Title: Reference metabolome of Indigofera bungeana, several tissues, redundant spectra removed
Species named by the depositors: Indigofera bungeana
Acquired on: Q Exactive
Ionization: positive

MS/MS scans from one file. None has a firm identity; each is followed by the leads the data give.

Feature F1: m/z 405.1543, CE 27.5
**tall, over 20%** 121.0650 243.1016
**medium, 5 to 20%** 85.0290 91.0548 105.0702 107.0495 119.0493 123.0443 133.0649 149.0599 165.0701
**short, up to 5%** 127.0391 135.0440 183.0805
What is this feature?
[M+H]+ of C21H24O8; probably Desoxyrhaponticin, COc1ccc(C=Cc2cc(O)cc(OC3OC(CO)C(O)C(O)C3O)c2)cc1 or a near isomer. Class: Stilbenes. Estimated probability 0.87.
Annotated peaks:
  m/z 85.0290 C4H5O2+
  m/z 91.0548 C7H7+
  m/z 105.0702 C8H9+
  m/z 107.0495 C7H7O+
  m/z 119.0493 C8H7O+
  m/z 121.0650 C8H9O+
  m/z 123.0443 C7H7O2+
  m/z 133.0649 C9H9O+
  m/z 135.0440 C8H7O2+
  m/z 149.0599 C9H9O2+
  m/z 165.0701 C13H9+
  m/z 243.1016 C15H15O3+

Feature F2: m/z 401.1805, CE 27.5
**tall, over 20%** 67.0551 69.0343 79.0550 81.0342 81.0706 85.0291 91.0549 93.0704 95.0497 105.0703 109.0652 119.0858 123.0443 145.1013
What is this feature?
Fragments with one fitting formula: 145.1013 C11H13+, 123.0443 C7H7O2+, 119.0858 C9H11+, 109.0652 C7H9O+, 105.0703 C8H9+, 95.0497 C6H7O+, 93.0704 C7H9+.

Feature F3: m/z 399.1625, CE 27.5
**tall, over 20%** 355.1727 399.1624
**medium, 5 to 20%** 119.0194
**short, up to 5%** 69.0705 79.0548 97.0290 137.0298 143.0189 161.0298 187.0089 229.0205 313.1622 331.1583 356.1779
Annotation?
Ion C17H28NaO9+, likely [M+Na]+ of C17H28O9; structure open. Estimated probability 0.86.
Annotated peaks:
  m/z 69.0705 C5H9+
  m/z 79.0548 C6H7+
  m/z 97.0290 C5H5O2+
  m/z 143.0189 C2H7O7+
  m/z 187.0089 C3H7O9+
  m/z 313.1622 C14H26NaO6+
  m/z 355.1727 C16H28NaO7+
  m/z 399.1624 C17H28NaO9+ precursor

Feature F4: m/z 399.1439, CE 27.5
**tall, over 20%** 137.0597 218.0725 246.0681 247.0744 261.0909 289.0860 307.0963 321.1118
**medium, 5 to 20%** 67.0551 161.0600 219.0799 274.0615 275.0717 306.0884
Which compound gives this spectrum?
[M+H]+ of C22H22O7; a weak lead is COc1cc(C2Oc3c(OC)cc(C=CC=O)cc3C2COC(C)=O)ccc1O or something close to it. Estimated probability 0.52.
Possible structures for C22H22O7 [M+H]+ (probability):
  COc1cc(C2Oc3c(OC)cc(C=CC=O)cc3C2COC(C)=O)ccc1O 38%
  not listed 62%
Annotated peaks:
  m/z 67.0551 C5H7+
  m/z 137.0597 C8H9O2+
  m/z 161.0600 C10H9O2+
  m/z 218.0725 C16H10O+•
  m/z 219.0799 C16H11O+
  m/z 246.0681 C17H10O2+•
  m/z 261.0909 C18H13O2+
  m/z 289.0860 C19H13O3+
  m/z 306.0884 C19H14O4+•
  m/z 307.0963 C19H15O4+
  m/z 321.1118 C20H17O4+

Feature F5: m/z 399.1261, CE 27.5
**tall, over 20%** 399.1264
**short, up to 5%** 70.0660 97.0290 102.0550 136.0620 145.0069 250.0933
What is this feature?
Fragments with one fitting formula: 136.0620 C5H6N5+, 102.0550 C4H8NO2+, 97.0290 C5H5O2+. Often a marker: 136.0620 (protonated adenine); isomers are possible. Tentative formulas, best first: C14H19N6O8+ (78% of fragment height).

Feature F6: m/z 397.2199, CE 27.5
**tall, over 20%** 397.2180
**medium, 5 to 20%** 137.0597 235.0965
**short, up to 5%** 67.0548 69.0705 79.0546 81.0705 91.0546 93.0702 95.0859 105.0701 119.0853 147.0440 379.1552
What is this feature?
Fragments with one fitting formula: 137.0597 C8H9O2+, 119.0853 C9H11+, 105.0701 C8H9+, 95.0859 C7H11+, 93.0702 C7H9+, 91.0546 C7H7+, 79.0546 C6H7+. Often a marker: 91.0546 (benzyl or tropylium); isomers are possible.

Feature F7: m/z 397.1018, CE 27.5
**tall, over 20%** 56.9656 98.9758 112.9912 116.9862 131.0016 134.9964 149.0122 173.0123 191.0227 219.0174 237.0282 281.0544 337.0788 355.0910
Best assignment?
Likely calcium adduct ion: CaC13H25O11+. Estimated probability 0.87.

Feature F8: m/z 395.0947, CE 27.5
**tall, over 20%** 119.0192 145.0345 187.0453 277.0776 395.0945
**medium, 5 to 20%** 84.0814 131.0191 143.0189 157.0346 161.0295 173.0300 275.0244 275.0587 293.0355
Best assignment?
No annotation.

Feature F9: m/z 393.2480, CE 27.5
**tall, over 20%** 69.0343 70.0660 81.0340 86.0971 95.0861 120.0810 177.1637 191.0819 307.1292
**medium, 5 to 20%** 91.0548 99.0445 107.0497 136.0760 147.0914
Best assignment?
Fragments with one fitting formula: 147.0914 C9H11N2+, 136.0760 C8H10NO+, 120.0810 C8H10N+, 107.0497 C7H7O+, 99.0445 C5H7O2+, 81.0340 C5H5O+. Often a marker: 136.0760 (tyrosine immonium), 120.0810 (phenylalanine immonium); isomers are possible.

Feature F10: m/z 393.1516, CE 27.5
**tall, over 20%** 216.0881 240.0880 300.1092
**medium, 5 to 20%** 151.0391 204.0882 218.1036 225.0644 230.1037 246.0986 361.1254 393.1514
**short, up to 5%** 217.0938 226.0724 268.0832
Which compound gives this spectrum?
[M+H]+ of C16H20N6O6; best candidate, uncertain: COC(=O)NC(C(=O)OC)C(O)Cc1c(C)nc2n(C)c3nc[nH]c3c(=O)n12. Class: Carboxylic acids and derivatives. Estimated probability 0.66.
Possible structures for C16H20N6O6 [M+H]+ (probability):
  COC(=O)NC(C(=O)OC)C(O)Cc1c(C)nc2n(C)c3nc[nH]c3c(=O)n12 66%
  COC(=O)NC(CC(O)c1c(C)nc2n(C)c3nc[nH]c3c(=O)n12)C(=O)OC (in silico) 3%
  not listed 31%
Annotated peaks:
  m/z 151.0391 C8H7O3+
  m/z 204.0882 C9H10N5O+
  m/z 216.0881 C10H10N5O+
  m/z 218.1036 C10H12N5O+
  m/z 225.0644 C11H7N5O+•
  m/z 230.1037 C11H12N5O+
  m/z 240.0880 C12H10N5O+
  m/z 246.0986 C11H12N5O2+
  m/z 268.0832 C13H10N5O2+
  m/z 300.1092 C14H14N5O3+
  m/z 361.1254 C15H17N6O5+
  m/z 393.1514 C16H21N6O6+ precursor

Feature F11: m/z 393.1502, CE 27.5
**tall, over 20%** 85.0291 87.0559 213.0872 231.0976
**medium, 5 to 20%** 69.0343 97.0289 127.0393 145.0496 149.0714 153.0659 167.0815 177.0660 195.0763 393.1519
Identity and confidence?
Ion C15H25N2O10+, likely [M+H]+ of C15H24N2O10; structure open. Estimated probability 0.82.
Annotated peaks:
  m/z 69.0343 C4H5O+
  m/z 85.0291 C4H5O2+
  m/z 87.0559 C3H7N2O+
  m/z 97.0289 C5H5O2+
  m/z 127.0393 C6H7O3+
  m/z 145.0496 C6H9O4+
  m/z 149.0714 C8H9N2O+
  m/z 153.0659 C7H9N2O2+
  m/z 167.0815 C8H11N2O2+
  m/z 177.0660 C9H9N2O2+
  m/z 195.0763 C9H11N2O3+
  m/z 213.0872 C9H13N2O4+
  m/z 231.0976 C9H15N2O5+
  m/z 393.1519 C15H25N2O10+ precursor

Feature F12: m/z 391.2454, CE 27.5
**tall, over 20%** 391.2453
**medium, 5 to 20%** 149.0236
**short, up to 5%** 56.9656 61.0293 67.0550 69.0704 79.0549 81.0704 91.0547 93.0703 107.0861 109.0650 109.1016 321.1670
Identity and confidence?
Ion formula probably C21H36NaO5+. Estimated probability 0.82.
Annotated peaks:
  m/z 61.0293 C2H5O2+
  m/z 67.0550 C5H7+
  m/z 69.0704 C5H9+
  m/z 79.0549 C6H7+
  m/z 81.0704 C6H9+
  m/z 91.0547 C7H7+
  m/z 93.0703 C7H9+
  m/z 107.0861 C8H11+
  m/z 109.0650 C7H9O+
  m/z 109.1016 C8H13+
  m/z 149.0236 C8H5O3+
  m/z 321.1670 C16H26NaO5+
  m/z 391.2453 C21H36NaO5+ precursor

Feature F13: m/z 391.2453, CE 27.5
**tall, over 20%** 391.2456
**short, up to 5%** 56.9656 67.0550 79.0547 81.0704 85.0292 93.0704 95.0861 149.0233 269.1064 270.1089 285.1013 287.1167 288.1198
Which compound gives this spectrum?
Ion formula probably C21H36NaO5+. Estimated probability 0.55.
Annotated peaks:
  m/z 67.0550 C5H7+
  m/z 79.0547 C6H7+
  m/z 81.0704 C6H9+
  m/z 85.0292 C4H5O2+
  m/z 93.0704 C7H9+
  m/z 95.0861 C7H11+
  m/z 149.0233 C8H5O3+
  m/z 391.2456 C21H36NaO5+ precursor

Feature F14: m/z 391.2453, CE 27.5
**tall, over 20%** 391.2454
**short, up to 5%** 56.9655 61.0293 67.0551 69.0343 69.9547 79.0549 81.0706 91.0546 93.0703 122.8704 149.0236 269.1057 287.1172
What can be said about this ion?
Fragments with one fitting formula: 93.0703 C7H9+, 91.0546 C7H7+. Often a marker: 91.0546 (benzyl or tropylium); isomers are possible.

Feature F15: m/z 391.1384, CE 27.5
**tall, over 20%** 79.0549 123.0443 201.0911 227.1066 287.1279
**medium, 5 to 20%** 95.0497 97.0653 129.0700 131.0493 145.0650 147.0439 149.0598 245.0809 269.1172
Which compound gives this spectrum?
Ion formula probably C20H23O8+. Estimated probability 0.76.
Annotated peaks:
  m/z 79.0549 C6H7+
  m/z 95.0497 C6H7O+
  m/z 97.0653 C6H9O+
  m/z 123.0443 C7H7O2+
  m/z 129.0700 C10H9+
  m/z 131.0493 C9H7O+
  m/z 145.0650 C10H9O+
  m/z 147.0439 C9H7O2+
  m/z 149.0598 C9H9O2+
  m/z 201.0911 C13H13O2+
  m/z 227.1066 C15H15O2+
  m/z 245.0809 C14H13O4+
  m/z 269.1172 C17H17O3+
  m/z 287.1279 C17H19O4+

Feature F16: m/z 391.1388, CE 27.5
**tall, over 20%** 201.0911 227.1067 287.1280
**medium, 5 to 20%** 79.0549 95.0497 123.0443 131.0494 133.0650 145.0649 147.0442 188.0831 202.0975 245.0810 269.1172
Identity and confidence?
Ion formula probably C20H23O8+. Estimated probability 0.76.
Annotated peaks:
  m/z 79.0549 C6H7+
  m/z 95.0497 C6H7O+
  m/z 123.0443 C7H7O2+
  m/z 131.0494 C9H7O+
  m/z 133.0650 C9H9O+
  m/z 145.0649 C10H9O+
  m/z 147.0442 C9H7O2+
  m/z 201.0911 C13H13O2+
  m/z 227.1067 C15H15O2+
  m/z 245.0810 C14H13O4+
  m/z 269.1172 C17H17O3+
  m/z 287.1280 C17H19O4+

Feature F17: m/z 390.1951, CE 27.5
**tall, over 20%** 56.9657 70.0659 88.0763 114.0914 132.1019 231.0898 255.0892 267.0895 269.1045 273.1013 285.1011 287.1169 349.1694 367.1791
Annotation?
Likely metal adduct ion. Estimated probability 0.69.

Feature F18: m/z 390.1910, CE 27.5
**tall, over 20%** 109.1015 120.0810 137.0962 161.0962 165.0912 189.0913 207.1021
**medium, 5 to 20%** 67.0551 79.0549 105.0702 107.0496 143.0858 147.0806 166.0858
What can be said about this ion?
Ion C21H28NO6+, likely [M+H]+ of C21H27NO6; structure open. Class: Carboxylic acids and derivatives. Estimated probability 0.89.
Annotated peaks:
  m/z 67.0551 C5H7+
  m/z 79.0549 C6H7+
  m/z 105.0702 C8H9+
  m/z 107.0496 C7H7O+
  m/z 109.1015 C8H13+
  m/z 120.0810 C8H10N+
  m/z 137.0962 C9H13O+
  m/z 143.0858 C11H11+
  m/z 147.0806 C10H11O+
  m/z 161.0962 C11H13O+
  m/z 165.0912 C10H13O2+
  m/z 166.0858 C9H12NO2+
  m/z 189.0913 C12H13O2+
  m/z 207.1021 C12H15O3+

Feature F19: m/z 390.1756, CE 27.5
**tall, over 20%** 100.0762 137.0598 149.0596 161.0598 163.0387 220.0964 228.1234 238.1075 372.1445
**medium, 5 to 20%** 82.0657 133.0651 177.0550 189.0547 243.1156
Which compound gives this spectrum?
Ion C17H28NO9+, likely [M+H]+ of C17H27NO9; structure open. Estimated probability 0.77.
Annotated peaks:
  m/z 82.0657 C5H8N+
  m/z 100.0762 C5H10NO+
  m/z 133.0651 C9H9O+
  m/z 137.0598 C8H9O2+
  m/z 149.0596 C9H9O2+
  m/z 161.0598 C10H9O2+
  m/z 163.0387 C9H7O3+
  m/z 177.0550 C10H9O3+
  m/z 189.0547 C11H9O3+
  m/z 228.1234 C11H18NO4+
  m/z 238.1075 C12H16NO4+

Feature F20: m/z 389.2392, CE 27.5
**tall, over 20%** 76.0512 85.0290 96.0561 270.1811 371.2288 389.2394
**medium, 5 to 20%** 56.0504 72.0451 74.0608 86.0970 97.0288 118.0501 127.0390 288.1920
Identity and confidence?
Ion formula probably C17H33N4O6+. Estimated probability 0.78.
Annotated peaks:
  m/z 56.0504 C3H6N+
  m/z 72.0451 C3H6NO+
  m/z 74.0608 C3H8NO+
  m/z 85.0290 C4H5O2+
  m/z 86.0970 C5H12N+
  m/z 96.0561 C4H6N3+
  m/z 97.0288 C5H5O2+
  m/z 118.0501 C4H8NO3+
  m/z 127.0390 C6H7O3+
  m/z 270.1811 C13H24N3O3+
  m/z 288.1920 C13H26N3O4+
  m/z 371.2288 C17H31N4O5+
  m/z 389.2394 C17H33N4O6+ precursor

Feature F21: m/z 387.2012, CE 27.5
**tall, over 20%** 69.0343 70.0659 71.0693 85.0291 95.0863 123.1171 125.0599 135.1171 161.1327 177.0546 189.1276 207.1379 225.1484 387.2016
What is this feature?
Precursor loses C6H10O5 to 225.1484, C6H12O6 to 207.1379. Fragments with one fitting formula: 161.1327 C12H17+, 135.1171 C10H15+, 125.0599 C7H9O2+, 123.1171 C9H15+.

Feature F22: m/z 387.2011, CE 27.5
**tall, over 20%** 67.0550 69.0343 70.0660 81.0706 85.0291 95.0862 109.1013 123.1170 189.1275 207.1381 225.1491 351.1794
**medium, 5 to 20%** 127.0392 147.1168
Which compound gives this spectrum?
Precursor loses 2 H2O to 351.1794, C6H10O5 to 225.1491, C6H12O6 to 207.1381. Fragments with one fitting formula: 147.1168 C11H15+, 127.0392 C6H7O3+, 123.1170 C9H15+, 109.1013 C8H13+.

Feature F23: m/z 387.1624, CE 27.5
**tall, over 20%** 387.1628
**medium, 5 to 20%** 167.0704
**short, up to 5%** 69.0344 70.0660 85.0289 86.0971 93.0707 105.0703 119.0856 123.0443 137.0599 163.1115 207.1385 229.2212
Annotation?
Fragments with one fitting formula: 167.0704 C9H11O3+, 163.1115 C11H15O+, 137.0599 C8H9O2+, 123.0443 C7H7O2+, 119.0856 C9H11+, 105.0703 C8H9+, 85.0289 C4H5O2+. Tentative formulas, best first: C22H27O4S+ (59% of fragment height); C16H28NaO9+ (59% of fragment height).

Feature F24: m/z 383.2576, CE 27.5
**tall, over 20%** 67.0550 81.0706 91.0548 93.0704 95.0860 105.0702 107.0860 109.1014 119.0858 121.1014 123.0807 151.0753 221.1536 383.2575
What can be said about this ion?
Ion C25H35O3+, likely [M+H]+ of C25H34O3; structure open. Class: Prenol lipids. Estimated probability 0.74.
Possible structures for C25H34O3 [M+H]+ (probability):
  5,6-epoxy-3-hydroxy-5,6-dihydro-12'-apo-beta-caroten-12'-al, CC(C=O)=CC=CC=C(C)C=CC=C(C)C=CC12OC1(C)CC(O)CC2(C)C 25%
  CC(C=O)=CC=CC=C(C)C=CC=C(C)C=C=C1C(C)(C)CC(O)CC1(C)O 4%
  CC(C=CC=C(C)C=CC1=C(C)C(=O)C(O)CC1(C)C)=CC=CC=C(C)CO (in silico) 3%
  not listed 68%
Annotated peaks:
  m/z 67.0550 C5H7+
  m/z 81.0706 C6H9+
  m/z 91.0548 C7H7+
  m/z 93.0704 C7H9+
  m/z 95.0860 C7H11+
  m/z 105.0702 C8H9+
  m/z 107.0860 C8H11+
  m/z 109.1014 C8H13+
  m/z 119.0858 C9H11+
  m/z 121.1014 C9H13+
  m/z 123.0807 C8H11O+
  m/z 151.0753 C9H11O2+
  m/z 221.1536 C14H21O2+
  m/z 383.2575 C25H35O3+ precursor

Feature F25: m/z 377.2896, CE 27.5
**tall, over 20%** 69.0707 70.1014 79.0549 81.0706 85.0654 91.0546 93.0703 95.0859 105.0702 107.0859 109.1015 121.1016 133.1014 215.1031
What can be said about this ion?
Fragments with one fitting formula: 133.1014 C10H13+, 121.1016 C9H13+, 109.1015 C8H13+, 107.0859 C8H11+, 105.0702 C8H9+, 95.0859 C7H11+, 93.0703 C7H9+, 91.0546 C7H7+. Often a marker: 91.0546 (benzyl or tropylium); isomers are possible.

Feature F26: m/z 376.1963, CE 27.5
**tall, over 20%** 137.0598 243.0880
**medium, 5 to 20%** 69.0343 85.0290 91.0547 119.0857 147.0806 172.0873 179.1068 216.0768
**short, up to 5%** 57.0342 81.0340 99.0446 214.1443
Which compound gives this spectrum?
[M+NH4]+ of C17H26O8; a weak lead is COc1cc(CCC(C)O)ccc1OC1OC(CO)C(O)C(O)C1O or something close to it. Estimated probability 0.52.
Possible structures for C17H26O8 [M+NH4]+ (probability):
  COc1cc(CCC(C)O)ccc1OC1OC(CO)C(O)C(O)C1O 34%
  not listed 66%
Annotated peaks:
  m/z 69.0343 C4H5O+
  m/z 81.0340 C5H5O+
  m/z 85.0290 C4H5O2+
  m/z 91.0547 C7H7+
  m/z 119.0857 C9H11+
  m/z 137.0598 C8H9O2+
  m/z 147.0806 C10H11O+
  m/z 179.1068 C11H15O2+
  m/z 214.1443 C11H20NO3+

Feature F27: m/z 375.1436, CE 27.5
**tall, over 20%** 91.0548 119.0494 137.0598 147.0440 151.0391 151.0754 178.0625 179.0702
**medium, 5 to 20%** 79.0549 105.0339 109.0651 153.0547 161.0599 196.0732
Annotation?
Ion C20H23O7+, likely [M+H]+ of C20H22O7; structure open. Estimated probability 0.88.
Annotated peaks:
  m/z 79.0549 C6H7+
  m/z 91.0548 C7H7+
  m/z 105.0339 C7H5O+
  m/z 109.0651 C7H9O+
  m/z 119.0494 C8H7O+
  m/z 137.0598 C8H9O2+
  m/z 147.0440 C9H7O2+
  m/z 151.0391 C8H7O3+
  m/z 151.0754 C9H11O2+
  m/z 153.0547 C8H9O3+
  m/z 161.0599 C10H9O2+
  m/z 178.0625 C10H10O3+•
  m/z 179.0702 C10H11O3+
  m/z 196.0732 C10H12O4+•

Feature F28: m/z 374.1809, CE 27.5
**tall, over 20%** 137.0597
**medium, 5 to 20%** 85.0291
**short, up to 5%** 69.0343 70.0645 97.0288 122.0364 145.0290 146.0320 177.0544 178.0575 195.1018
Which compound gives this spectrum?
[M+NH4]+ of C17H24O8; a weak lead is Zingerone I(2)-glucopyranoside, COc1cc(CCC(C)=O)ccc1OC1OC(CO)C(O)C(O)C1O or something close to it. Class: Organooxygen compounds. Estimated probability 0.67.
Possible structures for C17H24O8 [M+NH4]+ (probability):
  Zingerone I(2)-glucopyranoside, COc1cc(CCC(C)=O)ccc1OC1OC(CO)C(O)C(O)C1O 67%
  not listed 33%
Annotated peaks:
  m/z 85.0291 C4H5O2+
  m/z 137.0597 C8H9O2+

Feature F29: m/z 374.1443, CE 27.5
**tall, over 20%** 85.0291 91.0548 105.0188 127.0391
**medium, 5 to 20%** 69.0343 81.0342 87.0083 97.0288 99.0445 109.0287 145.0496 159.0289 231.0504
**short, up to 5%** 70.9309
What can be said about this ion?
[M+NH4]+ of C16H20O9; a weak lead is O=C(O)CC(=O)OCC1OC(OCc2ccccc2)C(O)C(O)C1O or something close to it. Class: Organooxygen compounds. Estimated probability 0.56.
Possible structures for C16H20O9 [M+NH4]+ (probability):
  O=C(O)CC(=O)OCC1OC(OCc2ccccc2)C(O)C(O)C1O 56%
  not listed 44%
Annotated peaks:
  m/z 69.0343 C4H5O+
  m/z 81.0342 C5H5O+
  m/z 85.0291 C4H5O2+
  m/z 87.0083 C3H3O3+
  m/z 91.0548 C7H7+
  m/z 97.0288 C5H5O2+
  m/z 99.0445 C5H7O2+
  m/z 105.0188 C3H5O4+
  m/z 109.0287 C6H5O2+
  m/z 127.0391 C6H7O3+
  m/z 145.0496 C6H9O4+
  m/z 159.0289 C6H7O5+
  m/z 231.0504 C9H11O7+
